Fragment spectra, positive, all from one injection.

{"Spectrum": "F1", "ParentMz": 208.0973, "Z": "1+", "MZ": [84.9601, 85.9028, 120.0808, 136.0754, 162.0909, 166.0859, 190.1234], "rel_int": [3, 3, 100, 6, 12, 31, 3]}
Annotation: [M+H]+ of C11H13NO3; best candidate, uncertain: N-acetylphenylalanine, CC(=O)NC(Cc1ccccc1)C(=O)O. Observed at 46.8 min.
Chance of each structure for C11H13NO3 [M+H]+: N-acetylphenylalanine, CC(=O)NC(Cc1ccccc1)C(=O)O, p=61%; not listed, p=39%
Fragment ions: 120.0808 C8H10N+ (loss of C3H4O3); 136.0754 C8H10NO+ (loss of C3H4O2); 162.0909 C10H12NO+ (loss of CH2O2); 166.0859 C9H12NO2+ (loss of C2H2O)

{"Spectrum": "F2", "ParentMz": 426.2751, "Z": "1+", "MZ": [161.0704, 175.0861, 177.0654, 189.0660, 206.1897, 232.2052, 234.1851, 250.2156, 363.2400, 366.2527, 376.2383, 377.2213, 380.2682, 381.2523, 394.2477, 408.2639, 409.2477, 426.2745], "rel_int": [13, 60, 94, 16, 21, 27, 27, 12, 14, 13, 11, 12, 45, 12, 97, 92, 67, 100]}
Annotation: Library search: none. Candidate ion formulas, none certain: C25H36N3O3+, score 0.87. Top candidate: [M+H]+ of C25H35N3O3. Assuming C25H36N3O3+: assigned ions: 409.2477 C25H33N2O3+, 408.2639 C25H34N3O2+, 394.2477 C24H32N3O2+, 381.2523 C24H33N2O2+, 380.2682 C24H34N3O+, 377.2213 C24H29N2O2+, 376.2383 C24H30N3O+, 366.2527 C23H32N3O+, 363.2400 C24H31N2O+, 250.2156 C16H28NO+, 234.1851 C15H24NO+, 232.2052 C16H26N+, 206.1897 C14H24N+, 189.0660 C10H9N2O2+, 177.0654 C9H9N2O2+, 175.0861 C10H11N2O+, 161.0704 C9H9N2O+. Precursor loses NH3 to 409.2477, H2O to 408.2639, CH4O to 394.2477, CH2O2 to 380.2682. Observed at 46.8 min.

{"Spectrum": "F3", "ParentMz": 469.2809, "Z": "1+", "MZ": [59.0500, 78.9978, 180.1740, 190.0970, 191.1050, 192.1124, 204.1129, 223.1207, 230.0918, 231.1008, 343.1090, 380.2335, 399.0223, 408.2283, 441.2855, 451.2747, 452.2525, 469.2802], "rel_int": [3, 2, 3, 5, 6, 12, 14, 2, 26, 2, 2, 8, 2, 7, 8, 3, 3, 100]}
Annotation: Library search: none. Candidate ion formulas, none certain: C26H37N4O4+, score 0.48. Precursor loses NH3 to 452.2525, CO to 441.2855. Fragments with one fitting formula: 59.0500 C3H7O+. Observed at 46.8 min.

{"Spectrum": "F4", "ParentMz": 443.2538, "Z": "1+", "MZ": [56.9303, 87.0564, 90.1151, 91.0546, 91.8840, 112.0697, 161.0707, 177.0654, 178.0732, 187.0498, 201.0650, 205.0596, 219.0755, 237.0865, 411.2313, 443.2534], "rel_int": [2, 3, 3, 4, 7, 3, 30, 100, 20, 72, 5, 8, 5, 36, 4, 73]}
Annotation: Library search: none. Candidate ion formulas, none certain: C25H35N2O5+, score 0.30. Observed at 46.8 min.

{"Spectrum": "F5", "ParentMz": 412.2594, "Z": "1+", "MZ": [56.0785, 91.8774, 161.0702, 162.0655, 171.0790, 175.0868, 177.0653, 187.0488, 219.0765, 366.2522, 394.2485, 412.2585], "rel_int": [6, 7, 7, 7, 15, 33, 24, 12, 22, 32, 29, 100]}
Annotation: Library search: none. Candidate ion formulas, none certain: C24H34N3O3+, score 0.89. Top candidate: [M+H]+ of C24H33N3O3. Assuming C24H34N3O3+: fragment formulas: 394.2485 C24H32N3O2+, 366.2522 C23H32N3O+, 219.0765 C11H11N2O3+, 187.0488 C10H7N2O2+, 177.0653 C9H9N2O2+, 175.0868 C10H11N2O+, 162.0655 C8H8N3O+, 161.0702 C9H9N2O+. Precursor loses H2O to 394.2485, CH2O2 to 366.2522. Observed at 46.8 min.

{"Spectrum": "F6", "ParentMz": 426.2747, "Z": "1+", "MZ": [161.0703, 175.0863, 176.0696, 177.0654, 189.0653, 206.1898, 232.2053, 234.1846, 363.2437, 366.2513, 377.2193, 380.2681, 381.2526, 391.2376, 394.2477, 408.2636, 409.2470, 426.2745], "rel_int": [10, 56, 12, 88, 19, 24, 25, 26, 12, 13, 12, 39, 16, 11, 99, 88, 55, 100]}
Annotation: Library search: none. Candidate ion formulas, none certain: C25H36N3O3+, score 0.87; C23H37N3NaO3+, score 0.10. Top candidate: [M+H]+ of C25H35N3O3. Assuming C25H36N3O3+: fragments: 409.2470 C25H33N2O3+, 408.2636 C25H34N3O2+, 394.2477 C24H32N3O2+, 391.2376 C25H31N2O2+, 381.2526 C24H33N2O2+, 380.2681 C24H34N3O+, 377.2193 C24H29N2O2+, 366.2513 C23H32N3O+, 363.2437 C24H31N2O+, 234.1846 C15H24NO+, 232.2053 C16H26N+, 206.1898 C14H24N+, 189.0653 C10H9N2O2+, 177.0654 C9H9N2O2+, 176.0696 C10H10NO2+, 175.0863 C10H11N2O+, 161.0703 C9H9N2O+. Precursor loses NH3 to 409.2470, H2O to 408.2636, CH4O to 394.2477, CH2O2 to 380.2681. Observed at 46.8 min.

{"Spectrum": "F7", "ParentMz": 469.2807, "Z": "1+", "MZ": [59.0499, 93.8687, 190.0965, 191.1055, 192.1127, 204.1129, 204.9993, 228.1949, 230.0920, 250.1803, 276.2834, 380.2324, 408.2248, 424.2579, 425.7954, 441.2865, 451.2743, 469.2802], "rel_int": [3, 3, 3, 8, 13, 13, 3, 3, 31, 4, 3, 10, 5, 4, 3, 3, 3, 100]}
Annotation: Best ion formula, uncertain: C26H37N4O4+. This ion alone may not settle the call. Observed at 46.8 min.
Fragment ions: 59.0499 C3H7O+; 190.0965 C10H12N3O+; 191.1055 C12H15O2+; 192.1127 C10H14N3O+; 204.1129 C11H14N3O+; 228.1949 C13H26NO2+; 230.0920 C12H12N3O2+; 250.1803 C15H24NO2+; 380.2324 C23H30N3O2+ (loss of C3H7NO2); 408.2248 C24H30N3O3+ (loss of C2H7NO); 424.2579 C25H34N3O3+ (loss of CH3NO); 441.2865 C25H37N4O3+ (loss of CO); 469.2802 C26H37N4O4+ precursor

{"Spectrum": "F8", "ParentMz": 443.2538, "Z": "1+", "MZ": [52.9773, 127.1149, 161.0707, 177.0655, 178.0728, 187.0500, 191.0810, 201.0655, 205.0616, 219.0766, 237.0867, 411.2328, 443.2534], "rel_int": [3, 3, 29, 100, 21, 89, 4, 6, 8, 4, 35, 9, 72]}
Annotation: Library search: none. Candidate ion formulas, none certain: C25H35N2O5+, score 0.35. Observed at 46.8 min.

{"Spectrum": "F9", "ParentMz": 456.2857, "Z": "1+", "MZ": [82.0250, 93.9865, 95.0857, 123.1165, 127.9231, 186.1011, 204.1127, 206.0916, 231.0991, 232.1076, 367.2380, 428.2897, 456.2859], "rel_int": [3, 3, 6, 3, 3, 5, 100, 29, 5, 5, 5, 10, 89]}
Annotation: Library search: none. Candidate ion formulas, none certain: C26H38N3O4+, score 0.18. Precursor loses CO to 428.2897. Fragments with one fitting formula: 95.0857 C7H11+. Observed at 46.8 min.

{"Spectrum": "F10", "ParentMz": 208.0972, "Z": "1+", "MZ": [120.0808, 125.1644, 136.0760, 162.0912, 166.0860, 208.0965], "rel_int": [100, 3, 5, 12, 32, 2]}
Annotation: [M+H]+ of C11H13NO3; best candidate, uncertain: N-acetylphenylalanine, CC(=O)NC(Cc1ccccc1)C(=O)O. Observed at 46.8 min.
Chance of each structure for C11H13NO3 [M+H]+: N-acetylphenylalanine, CC(=O)NC(Cc1ccccc1)C(=O)O, p=61%; not listed, p=39%
Fragment ions: 120.0808 C8H10N+ (loss of C3H4O3); 136.0760 C8H10NO+ (loss of C3H4O2); 162.0912 C10H12NO+ (loss of CH2O2); 166.0860 C9H12NO2+ (loss of C2H2O); 208.0965 C11H14NO3+ precursor

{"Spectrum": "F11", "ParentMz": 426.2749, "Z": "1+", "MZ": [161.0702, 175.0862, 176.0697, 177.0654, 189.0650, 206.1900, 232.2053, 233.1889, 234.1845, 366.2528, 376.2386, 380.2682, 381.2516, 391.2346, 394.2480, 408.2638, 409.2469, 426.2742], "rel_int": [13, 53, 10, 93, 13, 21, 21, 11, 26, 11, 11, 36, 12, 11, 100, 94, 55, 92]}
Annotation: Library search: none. Candidate ion formulas, none certain: C25H36N3O3+, score 0.85; C23H37N3NaO3+, score 0.14. Top candidate: [M+H]+ of C25H35N3O3. Assuming C25H36N3O3+: main product ions: 409.2469 C25H33N2O3+, 408.2638 C25H34N3O2+, 394.2480 C24H32N3O2+, 391.2346 C25H31N2O2+, 381.2516 C24H33N2O2+, 380.2682 C24H34N3O+, 376.2386 C24H30N3O+, 366.2528 C23H32N3O+, 234.1845 C15H24NO+, 233.1889 C16H25O+, 232.2053 C16H26N+, 206.1900 C14H24N+, 189.0650 C10H9N2O2+, 177.0654 C9H9N2O2+, 176.0697 C10H10NO2+, 175.0862 C10H11N2O+, 161.0702 C9H9N2O+. Precursor loses NH3 to 409.2469, H2O to 408.2638, CH4O to 394.2480, CH2O2 to 380.2682. Observed at 46.9 min.

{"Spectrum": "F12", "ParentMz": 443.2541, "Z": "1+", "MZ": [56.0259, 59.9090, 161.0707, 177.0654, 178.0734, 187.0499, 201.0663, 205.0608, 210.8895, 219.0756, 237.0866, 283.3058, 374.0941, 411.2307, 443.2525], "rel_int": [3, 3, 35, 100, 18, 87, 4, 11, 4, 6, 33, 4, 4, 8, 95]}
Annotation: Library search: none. Candidate ion formulas, none certain: C25H35N2O5+, score 0.21. Observed at 46.9 min.

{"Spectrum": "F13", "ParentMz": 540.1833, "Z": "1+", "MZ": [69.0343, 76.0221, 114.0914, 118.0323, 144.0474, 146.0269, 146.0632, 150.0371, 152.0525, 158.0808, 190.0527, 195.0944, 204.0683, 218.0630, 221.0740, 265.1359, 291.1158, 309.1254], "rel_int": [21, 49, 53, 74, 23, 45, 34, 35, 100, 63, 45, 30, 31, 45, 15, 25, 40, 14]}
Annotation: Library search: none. No confident formula. Fragments with one fitting formula: 69.0343 C4H5O+. Observed at 46.9 min.

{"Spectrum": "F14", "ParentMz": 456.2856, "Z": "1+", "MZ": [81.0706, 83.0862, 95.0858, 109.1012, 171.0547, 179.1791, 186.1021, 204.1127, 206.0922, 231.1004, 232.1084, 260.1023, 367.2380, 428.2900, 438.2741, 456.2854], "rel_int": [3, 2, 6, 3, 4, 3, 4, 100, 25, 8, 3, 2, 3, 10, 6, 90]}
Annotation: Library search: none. Candidate ion formulas, none certain: C26H38N3O4+, score 0.51. Top candidate: [M+H]+ of C26H37N3O4. Assuming C26H38N3O4+: assigned ions: 438.2741 C26H36N3O3+, 428.2900 C25H38N3O3+, 231.1004 C14H15O3+, 206.0922 C10H12N3O2+, 204.1127 C11H14N3O+, 171.0547 C10H7N2O+, 95.0858 C7H11+. Precursor loses CO to 428.2900. Observed at 46.9 min.

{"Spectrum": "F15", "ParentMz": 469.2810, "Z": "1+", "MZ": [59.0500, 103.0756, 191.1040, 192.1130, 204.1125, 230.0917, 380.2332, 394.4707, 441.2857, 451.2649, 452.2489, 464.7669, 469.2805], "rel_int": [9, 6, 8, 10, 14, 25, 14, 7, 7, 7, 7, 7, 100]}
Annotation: Best ion formula, uncertain: C26H37N4O4+. This ion alone may not settle the call. Observed at 46.9 min.
Fragment ions: 59.0500 C3H7O+; 103.0756 C5H11O2+; 192.1130 C10H14N3O+; 204.1125 C11H14N3O+; 230.0917 C12H12N3O2+; 380.2332 C23H30N3O2+ (loss of C3H7NO2); 441.2857 C25H37N4O3+ (loss of CO); 469.2805 C26H37N4O4+ precursor

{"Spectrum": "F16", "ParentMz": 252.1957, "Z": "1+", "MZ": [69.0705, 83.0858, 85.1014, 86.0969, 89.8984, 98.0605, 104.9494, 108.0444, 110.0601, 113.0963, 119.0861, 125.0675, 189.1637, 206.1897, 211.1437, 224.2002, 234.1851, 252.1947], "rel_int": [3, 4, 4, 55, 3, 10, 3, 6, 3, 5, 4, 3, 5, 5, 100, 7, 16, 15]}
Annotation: Best ion formula, uncertain: C15H26NO2+. Much of the strong signal is not assigned to this ion. Observed at 46.9 min.

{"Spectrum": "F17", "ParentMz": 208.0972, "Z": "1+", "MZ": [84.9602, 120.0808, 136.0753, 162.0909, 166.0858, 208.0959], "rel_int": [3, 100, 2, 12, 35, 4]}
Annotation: [M+H]+ of C11H13NO3; best candidate, uncertain: N-acetylphenylalanine, CC(=O)NC(Cc1ccccc1)C(=O)O. Observed at 46.9 min.
Chance of each structure for C11H13NO3 [M+H]+: N-acetylphenylalanine, CC(=O)NC(Cc1ccccc1)C(=O)O, p=61%; not listed, p=39%
Fragment ions: 120.0808 C8H10N+ (loss of C3H4O3); 162.0909 C10H12NO+ (loss of CH2O2); 166.0858 C9H12NO2+ (loss of C2H2O); 208.0959 C11H14NO3+ precursor

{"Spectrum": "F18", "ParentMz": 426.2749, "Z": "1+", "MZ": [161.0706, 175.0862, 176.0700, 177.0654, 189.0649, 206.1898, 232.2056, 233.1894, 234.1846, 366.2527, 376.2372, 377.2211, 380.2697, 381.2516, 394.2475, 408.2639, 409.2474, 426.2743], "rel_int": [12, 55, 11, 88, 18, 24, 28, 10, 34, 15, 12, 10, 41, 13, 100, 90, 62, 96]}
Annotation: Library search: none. Candidate ion formulas, none certain: C25H36N3O3+, score 0.86. Top candidate: [M+H]+ of C25H35N3O3. Assuming C25H36N3O3+: assigned ions: 409.2474 C25H33N2O3+, 408.2639 C25H34N3O2+, 394.2475 C24H32N3O2+, 381.2516 C24H33N2O2+, 380.2697 C24H34N3O+, 377.2211 C24H29N2O2+, 376.2372 C24H30N3O+, 366.2527 C23H32N3O+, 234.1846 C15H24NO+, 233.1894 C16H25O+, 232.2056 C16H26N+, 206.1898 C14H24N+, 189.0649 C10H9N2O2+, 177.0654 C9H9N2O2+, 176.0700 C10H10NO2+, 175.0862 C10H11N2O+, 161.0706 C9H9N2O+. Precursor loses NH3 to 409.2474, H2O to 408.2639, CH4O to 394.2475, CH2O2 to 380.2697. Observed at 46.9 min.

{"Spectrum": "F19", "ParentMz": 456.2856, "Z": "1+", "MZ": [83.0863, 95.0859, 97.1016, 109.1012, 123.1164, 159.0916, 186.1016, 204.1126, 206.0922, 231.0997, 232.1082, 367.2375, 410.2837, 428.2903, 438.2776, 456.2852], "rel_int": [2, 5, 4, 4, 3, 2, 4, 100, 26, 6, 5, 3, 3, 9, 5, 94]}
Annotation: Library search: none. Candidate ion formulas, none certain: C26H38N3O4+, score 0.78. Top candidate: [M+H]+ of C26H37N3O4. Assuming C26H38N3O4+: fragment formulas: 438.2776 C26H36N3O3+, 428.2903 C25H38N3O3+, 232.1082 C12H14N3O2+, 206.0922 C10H12N3O2+, 204.1126 C11H14N3O+, 186.1016 C11H12N3+, 109.1012 C8H13+, 95.0859 C7H11+. Observed at 46.9 min.

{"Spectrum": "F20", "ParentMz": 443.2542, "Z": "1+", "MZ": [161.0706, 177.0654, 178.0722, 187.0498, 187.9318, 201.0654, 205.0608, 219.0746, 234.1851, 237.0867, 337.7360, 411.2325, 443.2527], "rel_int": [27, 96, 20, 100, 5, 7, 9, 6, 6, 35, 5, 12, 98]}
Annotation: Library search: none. Candidate ion formulas, none certain: C25H35N2O5+, score 0.38. Observed at 46.9 min.

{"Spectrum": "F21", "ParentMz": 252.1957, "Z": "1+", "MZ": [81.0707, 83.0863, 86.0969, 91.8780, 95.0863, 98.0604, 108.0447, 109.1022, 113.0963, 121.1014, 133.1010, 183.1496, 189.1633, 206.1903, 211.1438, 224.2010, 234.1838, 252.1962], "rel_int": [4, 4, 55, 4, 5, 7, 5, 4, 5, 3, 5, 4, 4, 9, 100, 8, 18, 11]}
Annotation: The ion is C15H26NO2+. Much of the strong signal is not assigned to this ion. Observed at 46.9 min.

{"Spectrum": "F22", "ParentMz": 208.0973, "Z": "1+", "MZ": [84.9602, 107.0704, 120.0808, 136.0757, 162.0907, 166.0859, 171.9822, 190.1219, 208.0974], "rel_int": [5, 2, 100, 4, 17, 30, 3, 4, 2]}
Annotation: [M+H]+ of C11H13NO3; best candidate, uncertain: N-acetylphenylalanine, CC(=O)NC(Cc1ccccc1)C(=O)O. Observed at 46.9 min.
Chance of each structure for C11H13NO3 [M+H]+: N-acetylphenylalanine, CC(=O)NC(Cc1ccccc1)C(=O)O, p=61%; not listed, p=39%
Fragment ions: 120.0808 C8H10N+ (loss of C3H4O3); 162.0907 C10H12NO+ (loss of CH2O2); 166.0859 C9H12NO2+ (loss of C2H2O); 208.0974 C11H14NO3+ precursor

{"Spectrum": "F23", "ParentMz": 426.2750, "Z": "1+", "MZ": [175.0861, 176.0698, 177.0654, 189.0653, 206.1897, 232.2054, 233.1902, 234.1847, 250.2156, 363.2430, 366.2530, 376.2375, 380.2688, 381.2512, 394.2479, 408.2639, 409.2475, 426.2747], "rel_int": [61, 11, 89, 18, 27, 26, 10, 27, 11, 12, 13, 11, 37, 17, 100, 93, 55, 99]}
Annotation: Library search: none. Candidate ion formulas, none certain: C25H36N3O3+, score 0.85; C23H37N3NaO3+, score 0.12. Top candidate: [M+H]+ of C25H35N3O3. Assuming C25H36N3O3+: fragment formulas: 409.2475 C25H33N2O3+, 408.2639 C25H34N3O2+, 394.2479 C24H32N3O2+, 381.2512 C24H33N2O2+, 380.2688 C24H34N3O+, 376.2375 C24H30N3O+, 366.2530 C23H32N3O+, 363.2430 C24H31N2O+, 250.2156 C16H28NO+, 234.1847 C15H24NO+, 233.1902 C16H25O+, 232.2054 C16H26N+, 206.1897 C14H24N+, 189.0653 C10H9N2O2+, 177.0654 C9H9N2O2+, 176.0698 C10H10NO2+, 175.0861 C10H11N2O+. Precursor loses NH3 to 409.2475, H2O to 408.2639, CH4O to 394.2479, CH2O2 to 380.2688. Observed at 46.9 min.

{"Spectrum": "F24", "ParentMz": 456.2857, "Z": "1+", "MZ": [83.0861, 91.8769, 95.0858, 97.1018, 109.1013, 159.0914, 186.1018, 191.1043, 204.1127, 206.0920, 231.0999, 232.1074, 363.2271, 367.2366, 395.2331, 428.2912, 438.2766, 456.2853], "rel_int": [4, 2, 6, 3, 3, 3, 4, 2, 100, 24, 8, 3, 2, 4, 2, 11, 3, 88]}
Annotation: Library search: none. Candidate ion formulas, none certain: C26H38N3O4+, score 0.69. Top candidate: [M+H]+ of C26H37N3O4. Assuming C26H38N3O4+: peaks explained: 428.2912 C25H38N3O3+, 367.2366 C23H31N2O2+, 206.0920 C10H12N3O2+, 204.1127 C11H14N3O+, 186.1018 C11H12N3+, 95.0858 C7H11+. Precursor loses CO to 428.2912. Observed at 46.9 min.

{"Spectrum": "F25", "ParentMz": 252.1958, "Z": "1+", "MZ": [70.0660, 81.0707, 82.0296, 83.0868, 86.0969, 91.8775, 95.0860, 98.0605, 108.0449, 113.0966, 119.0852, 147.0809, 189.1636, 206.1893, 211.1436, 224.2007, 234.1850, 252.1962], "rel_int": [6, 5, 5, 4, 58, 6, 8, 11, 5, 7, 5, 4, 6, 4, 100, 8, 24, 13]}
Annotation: The ion is C15H26NO2+. Observed at 46.9 min.

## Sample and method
Species: Streptomyces coelicolor
Instrument: Diones UltiMate 3000
Preparation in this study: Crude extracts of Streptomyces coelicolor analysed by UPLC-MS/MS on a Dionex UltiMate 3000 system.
Dataset: Streptomyces data August 2019
Keywords: Streptomyces
MassIVE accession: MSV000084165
